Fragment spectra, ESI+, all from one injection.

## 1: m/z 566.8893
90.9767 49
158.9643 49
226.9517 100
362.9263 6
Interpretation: Reads as inorganic or metal-containing ion. Confidence 0.80. Eluted at 0.6 min.

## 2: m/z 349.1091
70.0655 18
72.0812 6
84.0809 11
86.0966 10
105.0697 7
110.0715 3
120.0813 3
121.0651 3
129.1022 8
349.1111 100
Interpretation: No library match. Formula: undetermined. Fragments with one fitting formula: 129.1022 C6H13N2O+, 121.0651 C8H9O+, 120.0813 C8H10N+, 110.0715 C5H8N3+, 105.0697 C8H9+, 86.0966 C5H12N+, 84.0809 C5H10N+, 72.0812 C4H10N+, 70.0655 C4H8N+. Possible markers: 120.0813 (phenylalanine immonium), 110.0715 (histidine immonium), 86.0966 (leucine or isoleucine immonium). Eluted at 0.7 min.

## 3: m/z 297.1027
70.0654 4 C4H8N+
81.0448 4
84.0810 5 C5H10N+
86.0968 4 C5H12N+
122.0713 100 C6H8N3+
135.0029 4
184.9802 13
225.0549 15
269.1068 7 C11H17N4O2S+
297.1021 73 precursor
Interpretation: Ion formula probably C12H17N4O3S+. Confidence 0.78. Eluted at 0.7 min.

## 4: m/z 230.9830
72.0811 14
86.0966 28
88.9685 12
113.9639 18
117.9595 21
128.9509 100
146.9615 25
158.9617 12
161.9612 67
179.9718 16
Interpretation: Reads as inorganic or metal-containing ion. Confidence 0.80. Eluted at 0.7 min.

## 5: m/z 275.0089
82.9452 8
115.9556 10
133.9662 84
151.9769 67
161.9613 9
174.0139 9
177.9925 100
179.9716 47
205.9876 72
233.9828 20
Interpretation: Reads as inorganic or metal-containing ion. Confidence 0.80. Eluted at 0.7 min.

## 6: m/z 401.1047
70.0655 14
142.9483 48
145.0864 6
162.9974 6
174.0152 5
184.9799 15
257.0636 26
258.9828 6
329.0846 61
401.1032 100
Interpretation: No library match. Formula: undetermined. Fragments with one fitting formula: 145.0864 C7H13O3+, 70.0655 C4H8N+. Possible markers: 70.0655 (proline immonium). Eluted at 0.7 min.

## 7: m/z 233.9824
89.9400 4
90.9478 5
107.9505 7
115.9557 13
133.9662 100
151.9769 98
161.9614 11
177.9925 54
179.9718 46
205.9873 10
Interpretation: Reads as inorganic or metal-containing ion. Confidence 0.80. Eluted at 0.8 min.

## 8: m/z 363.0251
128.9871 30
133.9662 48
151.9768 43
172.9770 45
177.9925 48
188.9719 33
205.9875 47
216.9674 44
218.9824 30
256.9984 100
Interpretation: Reads as inorganic or metal-containing ion. Confidence 0.80. Eluted at 0.9 min.

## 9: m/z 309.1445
120.0809 77 C8H10N+
166.0477 100
166.0864 66 C9H12NO2+
Interpretation: C15H21N2O5+; most likely C15H20N2O5 as [M+H]+. No structure assigned. Likely class: Carboxylic acids and derivatives. Confidence 0.77. Eluted at 1.1 min.

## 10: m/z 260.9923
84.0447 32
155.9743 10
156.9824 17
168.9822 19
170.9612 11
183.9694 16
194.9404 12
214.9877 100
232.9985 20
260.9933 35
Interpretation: Reads as inorganic or metal-containing ion. Confidence 0.80. Eluted at 1.2 min.

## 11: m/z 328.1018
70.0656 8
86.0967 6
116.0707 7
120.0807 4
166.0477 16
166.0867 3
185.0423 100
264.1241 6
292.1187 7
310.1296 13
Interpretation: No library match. Ranked ion formulas (unconfirmed): C12H19NNaO8+ 0.12. Precursor loses C6H10O5 to 166.0477. Fragments with one fitting formula: 116.0707 C5H10NO2+, 86.0967 C5H12N+, 70.0656 C4H8N+. Eluted at 1.2 min.

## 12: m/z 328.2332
70.0654 23
89.0599 94 C4H9O2+
133.0860 68
177.1124 19 C8H17O4+
183.1493 17
229.1553 17
263.9054 77
281.9154 20
283.1752 100 C12H27O7+
286.9214 16
Interpretation: Ion formula probably C14H34NO7+. Likely class: Organooxygen compounds. Confidence 0.72. Eluted at 2.2 min.

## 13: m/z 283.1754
89.0599 100 C4H9O2+
133.0861 46
177.1122 6 C8H17O4+
241.8852 8
283.1761 15 precursor
Interpretation: [M+H]+ of C12H26O7, probably Hexaethylene glycol, OCCOCCOCCOCCOCCOCCO. Likely class: Organooxygen compounds. Confidence 0.85. Eluted at 2.7 min.
Candidates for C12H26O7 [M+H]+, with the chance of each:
  Hexaethylene glycol, OCCOCCOCCOCCOCCOCCO, p=85%
  none of these, p=15%

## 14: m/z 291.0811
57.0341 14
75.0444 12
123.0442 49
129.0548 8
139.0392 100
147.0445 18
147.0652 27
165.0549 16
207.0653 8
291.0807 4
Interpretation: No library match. Ranked ion formulas (unconfirmed): C12H20O4PS+ 0.30. Fragments with one fitting formula: 147.0652 C6H11O4+, 139.0392 C7H7O3+, 129.0548 C6H9O3+, 123.0442 C7H7O2+, 75.0444 C3H7O2+, 57.0341 C3H5O+. Eluted at 3.6 min.

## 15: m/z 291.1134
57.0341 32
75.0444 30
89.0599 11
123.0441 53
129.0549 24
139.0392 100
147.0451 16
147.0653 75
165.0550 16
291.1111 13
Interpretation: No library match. Formula: undetermined. Fragments with one fitting formula: 123.0441 C7H7O2+, 89.0599 C4H9O2+, 75.0444 C3H7O2+, 57.0341 C3H5O+. Eluted at 3.6 min.

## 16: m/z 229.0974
115.9642 14
146.0601 2
159.9904 2
163.9402 3
164.9428 3
165.0072 3
181.0975 9
183.0919 69 C12H11N2+
188.0706 4 C11H10NO2+
229.0975 100 precursor
Interpretation: The ion is C13H13N2O2+. A better scan would help confirm this. Confidence 0.97. Eluted at 3.6 min.
Candidates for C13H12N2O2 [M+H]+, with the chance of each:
  CC1=NC(C(=O)O)Cc2c1[nH]c1ccccc21, p=8%
  CC1=NCC(C(=O)O)c2c1[nH]c1ccccc21, p=3%
  1,2,10,10a-tetrahydrophenazine-1-carboxylic acid, O=C(O)C1CC=CC2=Nc3ccccc3NC21, p=3%
  none of these, p=86%

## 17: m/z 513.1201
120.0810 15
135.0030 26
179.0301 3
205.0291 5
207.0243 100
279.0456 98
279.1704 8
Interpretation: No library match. Ranked ion formulas (unconfirmed): C17H25N2O16+ 0.54. The first would be C17H24N2O16 as [M+H]+. If C17H25N2O16+: fragments: 279.0456 C8H11N2O9+, 207.0243 C5H7N2O7+, 135.0030 C2H3N2O5+, 120.0810 C8H10N+. Eluted at 3.7 min.

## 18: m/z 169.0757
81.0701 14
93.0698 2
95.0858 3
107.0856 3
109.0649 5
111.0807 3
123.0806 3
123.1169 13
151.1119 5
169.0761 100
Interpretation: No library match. Formula: undetermined. Eluted at 3.8 min.

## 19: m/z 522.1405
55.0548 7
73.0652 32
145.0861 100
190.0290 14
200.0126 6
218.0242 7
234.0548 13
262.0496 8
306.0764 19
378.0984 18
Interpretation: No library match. Formula: undetermined. Fragments with one fitting formula: 145.0861 C7H13O3+, 73.0652 C4H9O+, 55.0548 C4H7+. Eluted at 4.4 min.

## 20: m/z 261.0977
73.0287 22 C3H5O2+
89.0597 16 C4H9O2+
99.0437 7 C5H7O2+
115.0394 12 C5H7O3+
117.0549 32 C5H9O3+
127.0754 9 C7H11O2+
145.0496 8 C6H9O4+
171.0658 5 C8H11O4+
189.0759 51 C8H13O5+
261.0972 100 precursor
Interpretation: C11H17O7+; most likely C11H16O7 as [M+H]+. No structure assigned. Confidence 0.86. Eluted at 4.4 min.
Candidates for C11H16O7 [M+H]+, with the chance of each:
  CC1OC(=O)C(C)OC(=O)C(C)OC(=O)C(C)O1 (in silico), p=19%
  none of these, p=81%

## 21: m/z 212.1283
55.0548 8 C4H7+
70.0654 5 C4H8N+
83.0858 6 C6H11+
86.0967 5 C5H12N+
124.0759 5 C7H10NO+
130.0501 34 C5H8NO3+
152.0706 6 C8H10NO2+
166.0323 39
170.0812 6 C8H12NO3+
212.1285 100 precursor
Interpretation: The ion is C11H18NO3+. Confidence 0.94. Eluted at 4.4 min.

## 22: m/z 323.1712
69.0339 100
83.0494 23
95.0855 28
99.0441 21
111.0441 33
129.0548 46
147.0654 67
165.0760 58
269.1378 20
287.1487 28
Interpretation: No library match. Ranked ion formulas (unconfirmed): C14H27O8+ 0.59. The first would be C14H26O8 as [M+H]+. If C14H27O8+: assigned ions: 287.1487 C14H23O6+, 269.1378 C14H21O5+, 165.0760 C6H13O5+, 147.0654 C6H11O4+, 129.0548 C6H9O3+, 111.0441 C6H7O2+, 99.0441 C5H7O2+, 95.0855 C7H11+, 83.0494 C5H7O+, 69.0339 C4H5O+. Eluted at 4.5 min.

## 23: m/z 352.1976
136.0619 100 C5H6N5+
316.1771 3
334.1876 17 C16H24N5O3+
352.1978 39 precursor
Interpretation: C16H26N5O4+; most likely C16H25N5O4 as [M+H]+. No structure assigned. Confidence 0.80. Eluted at 4.6 min.

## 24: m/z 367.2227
70.0658 4
114.0555 5 C5H8NO2+
164.1444 5 C11H18N+
180.1391 4 C11H18NO+
182.1550 3
208.1336 8 C12H18NO2+
265.1546 8 C14H21N2O3+
309.1812 100 C16H25N2O4+
323.1972 14 C17H27N2O4+
367.2223 26 precursor
Interpretation: Ion formula probably C19H31N2O5+. Confidence 0.76. Eluted at 4.9 min.

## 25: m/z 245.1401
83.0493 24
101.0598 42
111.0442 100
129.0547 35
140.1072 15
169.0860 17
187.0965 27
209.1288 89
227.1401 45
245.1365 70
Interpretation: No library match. Formula: undetermined. Fragments with one fitting formula: 140.1072 C8H14NO+, 129.0547 C6H9O3+, 111.0442 C6H7O2+, 101.0598 C5H9O2+, 83.0493 C5H7O+. Eluted at 4.9 min.

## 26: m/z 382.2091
71.0495 7 C4H7O+
95.0855 4 C7H11+
107.0856 7 C8H11+
121.1013 7
149.0963 12 C10H13O+
152.0569 100 C5H6N5O+
166.0726 6 C6H8N5O+
167.1068 4
199.1331 12 C11H19O3+
382.2091 7 precursor
Interpretation: Ion formula probably C17H28N5O5+. Another ion of the same compound would help confirm this. Confidence 0.74. Eluted at 4.9 min.

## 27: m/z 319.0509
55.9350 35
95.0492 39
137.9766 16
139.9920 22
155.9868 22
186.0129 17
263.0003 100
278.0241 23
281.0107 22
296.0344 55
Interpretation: Reads as iron adduct ion (FeC14H17NO4+). Confidence 0.77. Eluted at 5.0 min.

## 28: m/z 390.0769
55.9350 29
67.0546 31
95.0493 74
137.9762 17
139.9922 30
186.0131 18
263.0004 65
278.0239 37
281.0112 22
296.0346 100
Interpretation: Reads as iron adduct ion (FeC18H22O6+). Confidence 0.63. Eluted at 5.0 min.

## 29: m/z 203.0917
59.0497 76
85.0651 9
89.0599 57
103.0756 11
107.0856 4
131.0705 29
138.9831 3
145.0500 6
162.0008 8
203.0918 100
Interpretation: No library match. Ranked ion formulas (unconfirmed): C9H15O5+ 0.74. If C9H15O5+: main product ions: 145.0500 C6H9O4+, 131.0705 C6H11O3+, 107.0856 C8H11+, 103.0756 C5H11O2+, 89.0599 C4H9O2+, 85.0651 C5H9O+, 59.0497 C3H7O+. Eluted at 5.0 min.

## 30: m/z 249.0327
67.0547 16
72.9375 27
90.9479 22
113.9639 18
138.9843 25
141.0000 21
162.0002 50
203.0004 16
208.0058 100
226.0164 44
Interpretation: Reads as iron adduct ion (FeC10H13N2O2+). Confidence 0.83. Eluted at 5.0 min.

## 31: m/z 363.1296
57.0340 43 C3H5O+
75.0443 50 C3H7O2+
89.0598 100 C4H9O2+
101.0599 30 C5H9O2+
129.0547 42 C6H9O3+
145.0496 49 C6H9O4+
147.0655 80 C6H11O4+
219.0867 81 C9H15O6+
291.1075 36 C12H19O8+
363.1295 32 precursor
Interpretation: Ion formula probably C15H23O10+. Confidence 0.62. Eluted at 5.1 min.
Candidates, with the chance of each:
  CC1OC(=O)C(C)OC(=O)C(C)OC(=O)C(C)OC(=O)C(C(C)O)O1 as [M+H]+ (in silico), p=7%
  CC(O)C(=O)OCC(COC(=O)C(C)OC(=O)C(C)O)OC(=O)C(C)O as [M+H-H2O]+, p=5%
  CC1OC(=O)C(C)OC(=O)C(C)OC(O)C(C)OC(=O)C(C)OC1=O as [M+H]+ (in silico), p=5%
  none of these, p=83%

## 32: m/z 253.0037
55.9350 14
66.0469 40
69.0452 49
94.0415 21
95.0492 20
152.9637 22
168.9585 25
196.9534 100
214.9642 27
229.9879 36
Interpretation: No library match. Formula: undetermined. Eluted at 5.1 min.

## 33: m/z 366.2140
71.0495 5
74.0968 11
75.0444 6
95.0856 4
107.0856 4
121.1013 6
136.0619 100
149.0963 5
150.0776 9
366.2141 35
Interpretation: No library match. Ranked ion formulas (unconfirmed): C17H28N5O4+ 0.72. The first would be C17H27N5O4 as [M+H]+. If C17H28N5O4+: assigned ions: 150.0776 C6H8N5+, 149.0963 C10H13O+, 136.0619 C5H6N5+, 107.0856 C8H11+, 75.0444 C3H7O2+, 74.0968 C4H12N+, 71.0495 C4H7O+. Eluted at 5.1 min.

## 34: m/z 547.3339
87.0443 10 C4H7O2+
89.0599 100 C4H9O2+
131.0704 4
133.0861 55
177.1128 11 C8H17O4+
Interpretation: [M+H]+ of C24H50O13, probably dodecaethylene glycol, OCCOCCOCCOCCOCCOCCOCCOCCOCCOCCOCCOCCO. Likely class: Organooxygen compounds. Confidence 0.84. Eluted at 5.1 min.
Candidates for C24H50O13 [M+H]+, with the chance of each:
  dodecaethylene glycol, OCCOCCOCCOCCOCCOCCOCCOCCOCCOCCOCCOCCO, p=84%
  none of these, p=16%

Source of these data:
Mass spectrometer: Q Exactive
Sample metadata: material: Pickles; method: reverse phase C18, positive ESI, Q Exactive; extract: methanol-water 1:1
Data set: Burger ingredients common human diet
